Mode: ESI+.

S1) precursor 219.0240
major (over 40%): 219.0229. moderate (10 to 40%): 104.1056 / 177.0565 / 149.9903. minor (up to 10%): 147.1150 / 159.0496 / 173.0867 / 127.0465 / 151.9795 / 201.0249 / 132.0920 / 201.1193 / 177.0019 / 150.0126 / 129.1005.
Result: Likely inorganic or metal-containing ion. A better scan would help confirm this. Estimated probability 0.64. It comes off at 17 s.

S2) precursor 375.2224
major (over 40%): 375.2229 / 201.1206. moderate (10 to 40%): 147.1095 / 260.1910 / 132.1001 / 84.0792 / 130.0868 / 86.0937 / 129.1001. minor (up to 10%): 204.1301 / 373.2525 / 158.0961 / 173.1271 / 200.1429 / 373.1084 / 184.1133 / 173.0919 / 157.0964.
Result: Tentative composition C16H31N4O6+. It comes off at 38 s.

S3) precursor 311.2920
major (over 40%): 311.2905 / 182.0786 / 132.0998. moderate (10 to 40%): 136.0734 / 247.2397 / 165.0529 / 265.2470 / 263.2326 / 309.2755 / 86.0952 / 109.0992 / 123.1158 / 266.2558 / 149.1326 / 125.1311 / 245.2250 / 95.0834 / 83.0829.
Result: Losses from the precursor: C2H6O to 265.2470. Low-mass fragments fit 125.1311 C9H17+, 123.1158 C9H15+, 86.0952 C5H12N+. It comes off at 27 s.

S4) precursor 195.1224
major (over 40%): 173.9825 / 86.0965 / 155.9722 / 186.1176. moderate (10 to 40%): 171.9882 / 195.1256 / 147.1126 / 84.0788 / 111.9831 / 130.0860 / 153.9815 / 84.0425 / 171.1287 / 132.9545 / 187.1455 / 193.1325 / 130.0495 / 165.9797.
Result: Low-mass fragments fit 86.0965 C5H12N+, 84.0788 C5H10N+. It comes off at 39 s.

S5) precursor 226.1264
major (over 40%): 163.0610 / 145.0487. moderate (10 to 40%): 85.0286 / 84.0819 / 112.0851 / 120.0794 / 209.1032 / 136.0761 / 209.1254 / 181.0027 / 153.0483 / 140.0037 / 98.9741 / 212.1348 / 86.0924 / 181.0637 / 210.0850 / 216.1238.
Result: Tentative composition C8H20NO6+. A better scan would help confirm this. It comes off at 40 s.

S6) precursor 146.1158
major (over 40%): 146.1154 [C7H16NO2+ (precursor)]. moderate (10 to 40%): 130.0487 / 102.0907 [C5H12NO+ (loss of C2H4O)] / 130.0845 [C6H12NO2+ (loss of CH4)] / 84.0439 [C4H6NO+ (loss of C3H10O)] / 84.0810 [C5H10N+ (loss of C2H6O2)]. minor (up to 10%): 102.0528 [C4H8NO2+ (loss of C3H8)] / 87.0428 [C4H7O2+ (loss of C3H9N)] / 86.0959 [C5H12N+ (loss of C2H4O2)] / 131.0472 / 128.1113 / 129.0999 / 99.0524 / 100.0750 / 87.0957 / 120.0780 / 90.0550 / 131.0146.
Result: The ion is C7H16NO2+. Estimated probability 1.00. It comes off at 19 s.

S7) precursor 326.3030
major (over 40%): 311.2912 / 189.1209 / 263.2358 [C18H31O+ (loss of C2H9NO)]. moderate (10 to 40%): 245.2261 [C18H29+ (loss of C2H11NO2)] / 81.0686 [C6H9+] / 95.0854 [C7H11+] / 265.2514 [C18H33O+ (loss of C2H7NO)] / 309.2747 [C20H37O2+ (loss of NH3)] / 97.0994 [C7H13+] / 247.2378 [C18H31+ (loss of C2H9NO2)] / 264.2399 / 149.1304 [C11H17+ (loss of C9H23NO2)] / 310.2760 / 132.0989 / 123.1150 [C9H15+] / 179.1782 [C13H23+ (loss of C7H17NO2)] / 151.1488 / 109.0991 [C8H13+].
Result: The ion is C20H40NO2+. Estimated probability 0.95. It comes off at 28 s.

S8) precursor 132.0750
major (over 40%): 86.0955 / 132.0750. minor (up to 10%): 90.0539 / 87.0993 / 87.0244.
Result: Tentative composition C4H10N3O2+. A better scan would help confirm this. It comes off at 20 s.

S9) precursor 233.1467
major (over 40%): 86.0964 [C5H12N+ (loss of C5H9NO4)] / 233.1466 [C10H21N2O4+ (precursor)]. moderate (10 to 40%): 215.0984 / 173.0880 / 132.0994 [C6H14NO2+ (loss of C4H7NO2)] / 198.0743. minor (up to 10%): 120.0668 / 127.0828 / 144.0657 [C6H10NO3+ (loss of C4H11NO)] / 144.9549 / 115.1033 / 224.1294 / 217.0546 / 130.0857 [C6H12NO2+ (loss of C4H9NO2)] / 214.0607 / 171.1034 / 186.1176 / 199.0821.
Result: Tentative composition C10H21N2O4+. A better scan would help confirm this. Estimated probability 0.80. It comes off at 33 s.

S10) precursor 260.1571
major (over 40%): 260.1577 [C11H22N3O4+ (precursor)] / 86.0959 [C5H12N+ (loss of C6H10N2O4)]. moderate (10 to 40%): 132.0996 [C6H14NO2+ (loss of C5H8N2O2)] / 148.0592 [C5H10NO4+ (loss of C6H12N2)] / 147.0744 [C5H11N2O3+ (loss of C6H11NO)] / 130.0472 [C5H8NO3+ (loss of C6H14N2O)] / 116.9846 / 84.0451 [C4H6NO+ (loss of C7H16N2O3)] / 147.1125 [C6H15N2O2+ (loss of C5H7NO2)] / 130.0835 [C6H12NO2+ (loss of C5H10N2O2)] / 161.0695 [C9H9N2O+ (loss of C2H13NO3)] / 113.0707 [C5H9N2O+ (loss of C6H13NO3)] / 179.0345 / 143.1157 [C7H15N2O+ (loss of C4H7NO3)] / 243.1288 / 84.0806 [C5H10N+ (loss of C6H12N2O4)] / 128.0721. minor (up to 10%): 118.0841 [C5H12NO2+ (loss of C6H10N2O2)].
Result: Tentative composition C11H22N3O4+. Estimated probability 0.56. It comes off at 39 s.

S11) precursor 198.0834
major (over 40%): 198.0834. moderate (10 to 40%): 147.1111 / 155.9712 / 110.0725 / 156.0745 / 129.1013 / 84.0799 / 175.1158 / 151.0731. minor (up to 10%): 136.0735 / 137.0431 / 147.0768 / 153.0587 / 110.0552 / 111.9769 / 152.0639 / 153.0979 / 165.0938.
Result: The ion is C6H13N3NaO3+. A better scan would help confirm this. It comes off at 19 s.

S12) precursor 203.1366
major (over 40%): 203.1357 [C9H19N2O3+ (precursor)] / 86.0956 [C5H12N+ (loss of C4H7NO3)]. moderate (10 to 40%): 144.0640 [C6H10NO3+ (loss of C3H9N)]. minor (up to 10%): 186.0732 / 126.0529 [C6H8NO2+ (loss of C3H11NO)] / 158.0535 / 172.1031 / 102.0369 / 168.0614 / 120.0794 [C8H10N+ (loss of CH9NO3)] / 175.1209 / 138.0522 / 147.1143 / 130.0810 / 150.9666 / 98.9765 / 159.1188 / 129.1007 [C6H13N2O+ (loss of C3H6O2)].
Result: Likely formula C9H18N2O3 ([M+H]+, ion C9H19N2O3+). Likely class: Carboxylic acids and derivatives. A better scan would help confirm this. Estimated probability 0.89. It comes off at 37 s.

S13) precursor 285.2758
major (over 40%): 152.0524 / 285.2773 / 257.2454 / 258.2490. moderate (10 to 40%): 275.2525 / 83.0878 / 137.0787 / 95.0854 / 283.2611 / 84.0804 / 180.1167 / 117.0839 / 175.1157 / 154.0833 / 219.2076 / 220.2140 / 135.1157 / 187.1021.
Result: Low-mass fragments fit 84.0804 C5H10N+. It comes off at 40 s.

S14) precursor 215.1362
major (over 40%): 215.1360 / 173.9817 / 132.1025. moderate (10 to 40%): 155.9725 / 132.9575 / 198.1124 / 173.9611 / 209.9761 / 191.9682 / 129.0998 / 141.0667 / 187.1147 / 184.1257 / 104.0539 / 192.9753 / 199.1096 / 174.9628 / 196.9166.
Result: Tentative composition C10H19N2O3+. A better scan would help confirm this. It comes off at 38 s.

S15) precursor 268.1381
major (over 40%): 137.0438 [C4H9O5+ (loss of C6H13NO2)]. moderate (10 to 40%): 132.1004 [C6H14NO2+ (loss of C4H8O5)]. minor (up to 10%): 138.0470 / 110.0701 / 86.0951 [C5H12N+ (loss of C5H10O7)] / 139.0487.
Result: Tentative composition C10H22NO7+. Another ion of the same compound would help confirm this. Estimated probability 0.62. It comes off at 24 s.

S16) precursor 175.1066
major (over 40%): 175.1061 [C7H15N2O3+ (precursor)] / 129.1012 [C6H13N2O+ (loss of CH2O2)] / 159.0730 / 118.0847 [C5H12NO2+ (loss of C2H3NO)]. moderate (10 to 40%): 84.0449 [C4H6NO+ (loss of C3H9NO2)] / 130.0847 [C6H12NO2+ (loss of CH3NO)] / 86.0952 [C5H12N+ (loss of C2H3NO3)] / 147.1108 [C6H15N2O2+ (loss of CO)] / 157.0960 [C7H13N2O2+ (loss of H2O)] / 130.0482 [C5H8NO3+ (loss of C2H7N)]. minor (up to 10%): 132.9552 / 159.0505 / 155.9732 / 158.0798 [C7H12NO3+ (loss of NH3)] / 165.1082 / 150.9694 / 151.1132 / 157.9885.
Result: Likely formula C7H14N2O3 ([M+H]+, ion C7H15N2O3+). A better scan would help confirm this. Estimated probability 0.73. It comes off at 31 s.

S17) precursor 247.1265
major (over 40%): 229.1152 [C10H17N2O4+ (loss of H2O)] / 228.1326 / 247.1260 [C10H19N2O5+ (precursor)] / 183.1119 [C9H15N2O2+ (loss of CH2O2 + H2O)]. moderate (10 to 40%): 86.0949 [C5H12N+ (loss of C5H7NO5)] / 84.0416 / 118.0836 [C5H12NO2+ (loss of C5H7NO3)] / 132.0978. minor (up to 10%): 133.0560 / 138.0546 [C7H8NO2+ (loss of C3H11NO3)] / 130.0841 [C6H12NO2+ (loss of C4H7NO3)] / 230.1240 / 129.1010 [C6H13N2O+ (loss of C4H6O4)] / 116.9866 / 157.1000 / 182.1362 / 211.1115 / 238.1516.
Result: Tentatively H-glu-val-oh, CC(C)C(NC(=O)C(N)CCC(=O)O)C(=O)O or a related isomer (C10H18N2O5, [M+H]+). Likely class: Carboxylic acids and derivatives. Estimated probability 0.54. It comes off at 35 s.
Structure candidates for C10H18N2O5 [M+H]+, most likely first: H-glu-val-oh, CC(C)C(NC(=O)C(N)CCC(=O)O)C(=O)O, p=54%; gamma-glutamylvaline, CC(C)C(NC(=O)CCC(N)C(=O)O)C(=O)O, p=4%; something else, p=42%

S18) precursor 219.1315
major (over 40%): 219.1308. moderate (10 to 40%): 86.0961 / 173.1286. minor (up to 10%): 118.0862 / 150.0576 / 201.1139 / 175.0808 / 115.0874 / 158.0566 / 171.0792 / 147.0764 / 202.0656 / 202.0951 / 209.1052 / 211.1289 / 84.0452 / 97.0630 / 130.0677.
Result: The ion is C9H19N2O4+. A better scan would help confirm this. It comes off at 28 s.

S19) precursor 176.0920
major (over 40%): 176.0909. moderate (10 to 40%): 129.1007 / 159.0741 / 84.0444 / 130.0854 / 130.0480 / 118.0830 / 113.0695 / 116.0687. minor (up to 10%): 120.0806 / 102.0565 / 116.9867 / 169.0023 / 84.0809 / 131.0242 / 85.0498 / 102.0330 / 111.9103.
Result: Tentative composition C7H14NO4+. A better scan would help confirm this. It comes off at 30 s.

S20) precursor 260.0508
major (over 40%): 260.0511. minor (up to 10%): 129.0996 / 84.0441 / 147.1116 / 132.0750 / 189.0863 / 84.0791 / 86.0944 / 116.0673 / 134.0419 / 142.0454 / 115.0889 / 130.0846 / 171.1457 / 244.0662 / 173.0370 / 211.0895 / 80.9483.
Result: Tentative composition C6H15NO8P+. A better scan would help confirm this. It comes off at 18 s.

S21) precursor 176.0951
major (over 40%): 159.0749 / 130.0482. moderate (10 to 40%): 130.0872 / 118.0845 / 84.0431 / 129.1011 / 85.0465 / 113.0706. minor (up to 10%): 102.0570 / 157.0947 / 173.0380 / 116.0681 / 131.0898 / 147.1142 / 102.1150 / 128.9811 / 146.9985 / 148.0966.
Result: Not annotated. It comes off at 26 s.

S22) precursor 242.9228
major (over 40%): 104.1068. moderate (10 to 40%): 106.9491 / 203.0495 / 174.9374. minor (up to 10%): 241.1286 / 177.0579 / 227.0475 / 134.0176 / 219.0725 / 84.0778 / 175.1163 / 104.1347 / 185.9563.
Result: Likely inorganic or metal-containing ion. A better scan would help confirm this. Estimated probability 0.69. It comes off at 16 s.

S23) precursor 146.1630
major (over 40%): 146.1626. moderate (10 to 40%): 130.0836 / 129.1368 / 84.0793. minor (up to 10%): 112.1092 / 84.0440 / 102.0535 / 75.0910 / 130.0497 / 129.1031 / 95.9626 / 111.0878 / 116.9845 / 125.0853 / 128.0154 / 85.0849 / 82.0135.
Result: The ion is C7H20N3+. It comes off at 15 s.

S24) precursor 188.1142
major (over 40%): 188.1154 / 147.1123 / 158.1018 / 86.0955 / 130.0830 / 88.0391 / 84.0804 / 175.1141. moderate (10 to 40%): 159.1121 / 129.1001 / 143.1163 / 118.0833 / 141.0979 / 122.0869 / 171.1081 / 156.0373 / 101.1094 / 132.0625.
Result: Losses from the precursor: CH2O to 158.1018. Low-mass fragments fit 86.0955 C5H12N+, 84.0804 C5H10N+. It comes off at 37 s.

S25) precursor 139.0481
major (over 40%): 139.0483. moderate (10 to 40%): 121.0379 [C6H5N2O+ (loss of H2O)]. minor (up to 10%): 93.0449 [C5H5N2+ (loss of CH2O2)] / 123.0536 / 95.0596 [C5H7N2+ (loss of CO2)] / 121.0069 / 122.0382 / 137.0415 / 97.0378.
Result: Likely formula C6H6N2O2 ([M+H]+, ion C6H7N2O2+). Estimated probability 0.78. It comes off at 22 s.
Structure candidates for C6H6N2O2 [M+H]+, most likely first: 2-aminonicotinic acid, Nc1ncccc1C(=O)O, p=17%; Urocanic acid, O=C(O)C=Cc1cnc[nH]1, p=10%; 4-aminonicotinic acid, Nc1ccncc1C(=O)O, p=9%; something else, p=64%

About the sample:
Species: Mus musculus
Acquired on: maXis
Material: feces
Genotype: wild type
Time: 6 months
Strain: C57Bl/6
Extract: ethanol-water (9:1)
Antibiotics: none
Treatment: high-fat diet
Method: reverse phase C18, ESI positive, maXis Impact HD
Health: obese only
Study: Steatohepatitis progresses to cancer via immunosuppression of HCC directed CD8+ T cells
